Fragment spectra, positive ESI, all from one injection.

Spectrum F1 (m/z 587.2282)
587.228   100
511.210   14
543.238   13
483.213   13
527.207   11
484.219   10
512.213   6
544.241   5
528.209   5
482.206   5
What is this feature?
Precursor loses CO2 to 543.238, C2H4O2 to 527.207. Ranked ion formulas (unconfirmed): C26H39N2O11S+, score 0.44. Elutes at 459 s.

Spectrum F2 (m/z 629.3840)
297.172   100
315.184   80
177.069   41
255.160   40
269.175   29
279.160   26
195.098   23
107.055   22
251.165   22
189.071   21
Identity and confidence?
No annotation. Elutes at 467 s.

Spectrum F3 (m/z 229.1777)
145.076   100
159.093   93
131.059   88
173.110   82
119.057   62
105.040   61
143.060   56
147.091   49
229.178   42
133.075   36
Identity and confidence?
Unassigned. Elutes at 453 s.

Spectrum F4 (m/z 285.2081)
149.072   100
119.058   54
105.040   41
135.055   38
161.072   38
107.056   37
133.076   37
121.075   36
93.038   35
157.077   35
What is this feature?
By mass alone: 133.076 C8H9N2+. Elutes at 499 s.

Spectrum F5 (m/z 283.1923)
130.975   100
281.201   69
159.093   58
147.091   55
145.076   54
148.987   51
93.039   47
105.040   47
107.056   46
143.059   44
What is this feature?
By mass alone: 147.091 C9H11N2+, 145.076 C9H9N2+. Elutes at 391 s.

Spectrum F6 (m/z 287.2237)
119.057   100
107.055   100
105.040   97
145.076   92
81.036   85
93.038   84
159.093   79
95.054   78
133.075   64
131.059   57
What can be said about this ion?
By mass alone: 145.076 C9H9N2+. Elutes at 455 s.

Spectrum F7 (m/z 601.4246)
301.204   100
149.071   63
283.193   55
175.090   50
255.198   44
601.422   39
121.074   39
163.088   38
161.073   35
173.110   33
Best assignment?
No confident match or formula. Elutes at 411 s.

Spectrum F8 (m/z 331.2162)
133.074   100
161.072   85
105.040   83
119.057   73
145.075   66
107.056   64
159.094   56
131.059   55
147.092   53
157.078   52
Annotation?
By mass alone: 147.092 C9H11N2+, 145.075 C9H9N2+. Elutes at 420 s.

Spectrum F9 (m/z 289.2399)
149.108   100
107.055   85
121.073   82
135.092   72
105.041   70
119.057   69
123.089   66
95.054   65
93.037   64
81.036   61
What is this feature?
By mass alone: 149.108 C9H13N2+, 135.092 C8H11N2+. Elutes at 413 s.

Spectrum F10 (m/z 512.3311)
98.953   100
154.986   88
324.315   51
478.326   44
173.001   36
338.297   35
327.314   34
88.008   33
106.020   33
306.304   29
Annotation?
No confident match or formula. Elutes at 368 s.

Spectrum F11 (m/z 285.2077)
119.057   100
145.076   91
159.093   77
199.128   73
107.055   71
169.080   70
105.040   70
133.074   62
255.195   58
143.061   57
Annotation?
By mass alone: 145.076 C9H9N2+. Elutes at 408 s.

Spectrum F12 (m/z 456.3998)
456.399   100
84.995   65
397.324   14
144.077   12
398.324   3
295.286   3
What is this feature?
Precursor loses C3H9N to 397.324. By mass alone: 144.077 C5H10N3O2+. Elutes at 450 s.

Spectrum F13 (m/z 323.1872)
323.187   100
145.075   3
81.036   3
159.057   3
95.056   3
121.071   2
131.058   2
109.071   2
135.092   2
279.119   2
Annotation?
By mass alone: 135.092 C8H11N2+. Elutes at 388 s.

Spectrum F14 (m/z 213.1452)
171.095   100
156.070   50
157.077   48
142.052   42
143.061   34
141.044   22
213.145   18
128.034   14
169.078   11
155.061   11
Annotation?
No annotation. Elutes at 453 s.

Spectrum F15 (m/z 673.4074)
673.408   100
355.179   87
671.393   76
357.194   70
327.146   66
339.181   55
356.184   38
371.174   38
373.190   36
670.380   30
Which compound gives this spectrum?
Best ion formula, uncertain: C40H58NaO7+. This ion alone may not settle the call. Elutes at 425 s.

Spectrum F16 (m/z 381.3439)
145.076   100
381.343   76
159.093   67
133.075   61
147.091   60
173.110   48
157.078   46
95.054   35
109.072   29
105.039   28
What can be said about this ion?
By mass alone: 147.091 C9H11N2+, 145.076 C9H9N2+. Elutes at 504 s.

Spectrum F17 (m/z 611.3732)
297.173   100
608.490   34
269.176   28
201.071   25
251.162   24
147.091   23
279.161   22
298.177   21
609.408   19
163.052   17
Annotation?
By mass alone: 147.091 C9H11N2+. Elutes at 467 s.

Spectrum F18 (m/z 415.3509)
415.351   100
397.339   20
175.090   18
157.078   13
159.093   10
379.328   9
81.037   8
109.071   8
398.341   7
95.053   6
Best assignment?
Precursor loses H2O to 397.339, 2 H2O to 379.328. Elutes at 517 s.

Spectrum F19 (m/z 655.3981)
338.170   100
337.167   84
339.178   25 C16H28NaO6+
355.179   24
356.183   10
653.378   9
341.197   7
357.195   6
340.186   5
652.369   4
Identity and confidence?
Best ion formula, uncertain: C40H56NaO6+. The call may need more than this one scan. Elutes at 464 s.

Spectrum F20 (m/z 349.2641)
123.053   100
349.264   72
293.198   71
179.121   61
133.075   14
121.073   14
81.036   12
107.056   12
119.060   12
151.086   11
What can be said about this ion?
By mass alone: 119.060 C7H7N2+. Elutes at 375 s.

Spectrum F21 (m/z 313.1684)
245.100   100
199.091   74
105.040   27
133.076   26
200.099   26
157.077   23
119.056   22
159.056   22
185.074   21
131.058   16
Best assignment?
By mass alone: 133.076 C8H9N2+. Elutes at 367 s.

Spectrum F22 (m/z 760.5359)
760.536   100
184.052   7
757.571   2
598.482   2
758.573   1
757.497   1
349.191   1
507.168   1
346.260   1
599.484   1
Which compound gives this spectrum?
Precursor loses C6H10O5 to 598.482. Elutes at 548 s.

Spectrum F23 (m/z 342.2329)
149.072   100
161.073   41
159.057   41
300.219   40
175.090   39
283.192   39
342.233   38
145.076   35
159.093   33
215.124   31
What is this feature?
No annotation. Elutes at 410 s.

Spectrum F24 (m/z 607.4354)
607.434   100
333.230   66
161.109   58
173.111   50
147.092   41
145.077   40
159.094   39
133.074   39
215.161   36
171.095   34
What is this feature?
By mass alone: 147.092 C9H11N2+, 145.077 C9H9N2+. Elutes at 513 s.

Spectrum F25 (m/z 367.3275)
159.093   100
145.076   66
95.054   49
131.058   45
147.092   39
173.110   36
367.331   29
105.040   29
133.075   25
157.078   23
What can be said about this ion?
By mass alone: 147.092 C9H11N2+, 145.076 C9H9N2+. Elutes at 487 s.

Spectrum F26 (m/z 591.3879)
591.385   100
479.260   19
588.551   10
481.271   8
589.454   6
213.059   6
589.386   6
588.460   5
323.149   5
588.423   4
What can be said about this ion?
Best ion formula, uncertain: C32H56NaO8+. Elutes at 548 s.

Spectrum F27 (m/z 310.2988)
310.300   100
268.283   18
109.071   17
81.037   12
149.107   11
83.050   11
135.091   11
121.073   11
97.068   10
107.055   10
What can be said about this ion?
Not annotated. Elutes at 479 s.

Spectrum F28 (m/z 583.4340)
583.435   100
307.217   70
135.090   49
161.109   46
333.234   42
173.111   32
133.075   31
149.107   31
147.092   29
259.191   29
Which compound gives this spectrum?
By mass alone: 149.107 C9H13N2+, 147.092 C9H11N2+. Elutes at 466 s.

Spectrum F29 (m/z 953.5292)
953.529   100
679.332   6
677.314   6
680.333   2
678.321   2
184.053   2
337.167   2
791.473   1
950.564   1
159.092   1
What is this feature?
Precursor loses C6H10O5 to 791.473. By mass alone: 159.092 C10H11N2+. Elutes at 469 s.

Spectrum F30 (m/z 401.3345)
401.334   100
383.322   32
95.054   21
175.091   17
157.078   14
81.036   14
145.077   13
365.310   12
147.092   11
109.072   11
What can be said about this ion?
No confident match or formula. Elutes at 501 s.

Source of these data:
Organism or sample type: Sarcophyton trocheliophorum
Acquired on: maXis
Method: C18 reverse phase, ESI positive, maXis
Material: soft coral tissue, dried
Latitude and longitude as deposited: 7.54 N, 134.47 E
Extract: dichloromethane-methanol (1:1)
Study: Sarcophyton coral samples from Palau
Tags: coral
